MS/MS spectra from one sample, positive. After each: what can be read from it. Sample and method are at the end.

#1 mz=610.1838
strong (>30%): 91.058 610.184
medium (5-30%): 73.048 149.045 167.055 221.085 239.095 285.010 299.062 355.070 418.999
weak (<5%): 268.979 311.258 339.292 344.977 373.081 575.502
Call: Likely siloxane background ion. Confidence 0.95. Observed at 1409 s.

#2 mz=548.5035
strong (>30%): 57.071 [C4H9+] 71.086 [C5H11+] 81.071 [C6H9+] 83.086 [C6H11+] 85.102 [C6H13+] 95.086 [C7H11+] 109.102 [C8H13+]
medium (5-30%): 67.055 [C5H7+] 69.071 [C5H9+] 94.910 97.102 [C7H13+] 123.117 [C9H15+] 327.080 383.141 439.202 495.264
Call: Best ion formula, uncertain: C35H66NO3+. Confidence 0.77. Observed at 1403 s.

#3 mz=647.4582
strong (>30%): 647.459 [C42H64O3P+ precursor]
medium (5-30%): 57.071 [C4H9+] 147.117 [C11H15+] 291.114 [C16H20O3P+] 347.177 441.291
weak (<5%): 91.055 [C7H7+] 133.101 [C10H13+] 161.133 [C12H17+] 189.164 [C14H21+] 235.052 [C12H12O3P+] 264.270 265.273 329.166 385.230 403.237 591.394
Call: C42H64O3P+; most likely C42H63O3P as [M+H]+. No structure assigned. Confidence 0.94. Observed at 1407 s.
Possible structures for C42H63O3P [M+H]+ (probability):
- 30% Irgafos 168, CC(C)(C)c1ccc(OP(Oc2ccc(C(C)(C)C)cc2C(C)(C)C)Oc2ccc(C(C)(C)C)cc2C(C)(C)C)c(C(C)(C)C)c1
- 7% tris(3,5-ditert-butylphenyl) phosphite, CC(C)(C)c1cc(OP(Oc2cc(C(C)(C)C)cc(C(C)(C)C)c2)Oc2cc(C(C)(C)C)cc(C(C)(C)C)c2)cc(C(C)(C)C)c1
- 63% other

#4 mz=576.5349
strong (>30%): 55.055 [C4H7+] 57.071 [C4H9+] 67.055 [C5H7+] 69.071 [C5H9+] 71.086 [C5H11+] 81.071 [C6H9+] 83.086 [C6H11+] 85.102 [C6H13+] 95.086 [C7H11+] 97.102 [C7H13+] 109.102 [C8H13+] 121.102 [C9H13+] 135.117 [C10H15+]
medium (5-30%): 79.055 [C6H7+] 93.070 [C7H9+] 107.086 [C8H11+] 111.117 [C8H15+] 123.117 [C9H15+] 149.133 [C11H17+] 217.978 287.321 315.266
weak (<5%): 50.960 200.790
Call: C37H70NO3+; most likely C37H66O3 as [M+NH4]+. No structure assigned. Confidence 0.74. Observed at 1407 s.
Possible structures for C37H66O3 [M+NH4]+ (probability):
- 7% Epomusenin A, CCCCCCCCCCCCC=CCCC1OC1CCCCCCCCCCCCCCC1=CC(C)OC1=O
- 4% CCCCCCCCCCCCCCC1OC1CCC=CCCCCCCCCCCCCC1=CC(C)OC1=O (in silico)
- 89% other

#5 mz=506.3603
strong (>30%): 264.269 [C18H34N+] 488.350 [C26H51NO5P+]
medium (5-30%): 390.372 408.383
weak (<5%): 365.297
Call: Probably CerP 26:1;O2, C26H52NO6P, as [M+H]+. Confidence 0.80. Observed at 1403 s.

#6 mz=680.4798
strong (>30%): 439.205 [C26H32O4P+] 495.266 663.455 [C42H64O4P+]
medium (5-30%): 208.937 281.300 311.268 327.292 379.819 551.327
weak (<5%): 57.071 [C4H9+]
Call: Best ion formula, uncertain: C42H67NO4P+. Confidence 0.83. Observed at 1391 s.

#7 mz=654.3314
strong (>30%): 525.180 [C25H35O8P2+] 581.242 637.306 [C33H51O8P2+]
medium (5-30%): 337.024 [C11H15O8P2+] 393.085 469.121 [C21H27O8P2+] 654.331 [C33H54NO8P2+ precursor]
weak (<5%): 95.087 [C7H11+]
Call: [M+NH4]+ of C33H50O8P2; a weak lead is CC(C)(C)c1ccc(OP2(=O)OCC3(CO2)COP(=O)(Oc2ccc(C(C)(C)C)cc2C(C)(C)C)OC3)c(C(C)(C)C)c1 or something close to it. Confidence 0.50. Observed at 1395 s.
Possible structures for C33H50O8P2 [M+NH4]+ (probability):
- 37% CC(C)(C)c1ccc(OP2(=O)OCC3(CO2)COP(=O)(Oc2ccc(C(C)(C)C)cc2C(C)(C)C)OC3)c(C(C)(C)C)c1
- 63% other

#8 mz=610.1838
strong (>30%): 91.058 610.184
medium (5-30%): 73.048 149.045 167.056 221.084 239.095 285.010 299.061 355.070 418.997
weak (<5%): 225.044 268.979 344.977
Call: Likely siloxane background ion. Confidence 0.95. Observed at 1386 s.

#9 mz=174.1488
strong (>30%): 71.067 72.082 [C4H10N+] 114.092 [C6H12NO+]
medium (5-30%): 70.066 [C4H8N+] 71.072 132.102 [C6H14NO2+] 139.075 174.150 [C9H20NO2+ precursor]
weak (<5%): 91.037 97.920 156.179 159.115
Call: Best ion formula, uncertain: C9H20NO2+. The call may need more than this one scan. Confidence 0.84. Observed at 1389 s.
Possible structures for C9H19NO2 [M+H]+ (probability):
- 10% CC(=O)CC(C)NC(C)(C)CO (in silico)
- 90% other

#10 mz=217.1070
strong (>30%): 111.044 [C6H7O2+] 155.070 [C8H11O3+] 173.081 [C8H13O4+] 217.107 [C10H17O5+ precursor]
medium (5-30%): 83.050 [C5H7O+] 89.061 [C4H9O2+] 101.060 [C5H9O2+] 129.055 [C6H9O3+] 199.097 [C10H15O4+]
Call: Tentatively Lactone G (AA-DEG), O=C1CCCCC(=O)OCCOCCO1 (C10H16O5, [M+H]+). Confidence 0.62. Observed at 1394 s.
Possible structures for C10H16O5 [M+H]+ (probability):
- 62% Lactone G (AA-DEG), O=C1CCCCC(=O)OCCOCCO1
- 38% other

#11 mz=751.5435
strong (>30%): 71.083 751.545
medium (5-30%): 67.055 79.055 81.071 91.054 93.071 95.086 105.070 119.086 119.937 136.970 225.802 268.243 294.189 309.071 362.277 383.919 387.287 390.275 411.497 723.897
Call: Best ion formula, uncertain: C43H77NO7P+. The selected precursor is its M+1 isotope peak. Observed at 1397 s.

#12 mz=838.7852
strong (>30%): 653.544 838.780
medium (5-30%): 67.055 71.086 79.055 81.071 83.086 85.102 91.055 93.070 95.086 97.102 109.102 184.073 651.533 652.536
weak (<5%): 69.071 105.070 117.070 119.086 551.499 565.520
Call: Small ions: 119.086 C9H11+, 109.102 C8H13+, 105.070 C8H9+, 97.102 C7H13+, 95.086 C7H11+, 93.070 C7H9+, 91.055 C7H7+, 85.102 C6H13+, 83.086 C6H11+, 81.071 C6H9+, 79.055 C6H7+, 71.086 C5H11+, 69.071 C5H9+. Observed at 1397 s.

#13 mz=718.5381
strong (>30%): 603.535
medium (5-30%): 69.071 [C5H9+] 81.071 [C6H9+] 83.086 [C6H11+] 95.086 [C7H11+] 97.102 [C7H13+] 109.102 [C8H13+] 121.101 [C9H13+] 135.117 [C10H15+] 701.516 [C39H74O8P+]
weak (<5%): 55.055 [C4H7+] 57.071 [C4H9+] 93.070 [C7H9+] 111.117 [C8H15+] 155.010 [C3H8O5P+] 184.073 265.252 718.547 [C39H77NO8P+ precursor]
Call: Composition C39H77NO8P+; not identified further. Likely class: Glycerophospholipids. Confidence 0.99. Observed at 1391 s.

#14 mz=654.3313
strong (>30%): 525.179 581.244 [C29H43O8P2+] 637.305 [C33H51O8P2+]
medium (5-30%): 57.071 [C4H9+] 337.024 393.086 [C15H23O8P2+] 469.119 [C21H27O8P2+]
Call: [M+NH4]+ of C33H50O8P2; a weak lead is CC(C)(C)c1ccc(OP2(=O)OCC3(CO2)COP(=O)(Oc2ccc(C(C)(C)C)cc2C(C)(C)C)OC3)c(C(C)(C)C)c1 or something close to it. Confidence 0.50. Observed at 1406 s.
Possible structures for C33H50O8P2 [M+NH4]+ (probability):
- 37% CC(C)(C)c1ccc(OP2(=O)OCC3(CO2)COP(=O)(Oc2ccc(C(C)(C)C)cc2C(C)(C)C)OC3)c(C(C)(C)C)c1
- 63% other

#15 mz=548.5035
strong (>30%): 57.071 [C4H9+] 71.086 [C5H11+] 81.071 [C6H9+] 83.086 [C6H11+] 85.102 [C6H13+] 95.086 [C7H11+] 109.102 [C8H13+]
medium (5-30%): 67.055 [C5H7+] 69.071 [C5H9+] 80.067 97.102 [C7H13+] 107.050 [C7H7O+] 123.117 [C9H15+] 139.111 [C9H15O+] 197.955 306.707 327.079 383.141 396.982 439.207 495.266
Call: Best ion formula, uncertain: C35H66NO3+. Confidence 0.77. Observed at 1392 s.

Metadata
Source: Mus musculus
Acquired on: Q Exactive
Study design: LC-MS/MS data from mouse whole brain lipid extracts and lipid standard mixes were acquired to support FDR-controlled metabolite annotation for imaging mass spectrometry. The runs differ mainly in collision energy and sample type (brain extract vs standard mix).
This injection: method: reverse phase LC, Q Exactive, positive mode; material: whole brain; genotype: wild type; extract: chloroform lipid extract, 3x diluted
Title: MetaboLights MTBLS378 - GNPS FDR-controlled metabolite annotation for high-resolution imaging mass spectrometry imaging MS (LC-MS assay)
Tags: GNPS Metabolomics MetaboLights
